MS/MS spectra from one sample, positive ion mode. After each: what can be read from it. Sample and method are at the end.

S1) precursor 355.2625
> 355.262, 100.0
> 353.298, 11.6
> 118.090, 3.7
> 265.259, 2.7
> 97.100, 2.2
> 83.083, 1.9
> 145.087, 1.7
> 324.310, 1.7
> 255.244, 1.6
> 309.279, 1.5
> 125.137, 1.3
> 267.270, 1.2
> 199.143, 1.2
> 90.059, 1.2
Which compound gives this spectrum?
Ion formula probably C22H36NaO2+. Another ion of the same compound would help confirm this. Elutes at 10.6 min.

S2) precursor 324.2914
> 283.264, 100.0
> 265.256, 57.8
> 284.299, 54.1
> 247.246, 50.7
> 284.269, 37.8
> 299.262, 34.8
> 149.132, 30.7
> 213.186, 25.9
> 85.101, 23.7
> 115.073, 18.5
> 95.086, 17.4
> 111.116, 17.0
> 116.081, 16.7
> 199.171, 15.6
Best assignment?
Ion formula probably C20H38NO2+. Elutes at 10.6 min.
Assigned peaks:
- 85.101 C6H13+
- 95.086 C7H11+
- 111.116 C8H15+
- 149.132 C11H17+
- 199.171 C12H23O2+
- 213.186 C13H25O2+
- 247.246 C18H31+ (loss of C2H7NO2)
- 265.256 C18H33O+ (loss of C2H5NO)
- 283.264 C18H35O2+ (loss of C2H3N)

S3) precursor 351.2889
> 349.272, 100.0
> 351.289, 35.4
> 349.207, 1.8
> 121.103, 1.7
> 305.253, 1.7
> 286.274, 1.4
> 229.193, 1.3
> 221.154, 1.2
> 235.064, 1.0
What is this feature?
Ion formula probably C22H39O3+. Another ion of the same compound would help confirm this. Elutes at 10.6 min.

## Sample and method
Organism: Mus musculus
Mass spectrometer: maXis
Method: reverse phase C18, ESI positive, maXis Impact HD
Extract: ethanol-water (9:1)
Antibiotics: none
Genotype: Cd8a knockout
Health: obese, CD8KO
Strain: C57Bl/6
Time: 11 months
Material: feces
Treatment: high-fat diet
Project: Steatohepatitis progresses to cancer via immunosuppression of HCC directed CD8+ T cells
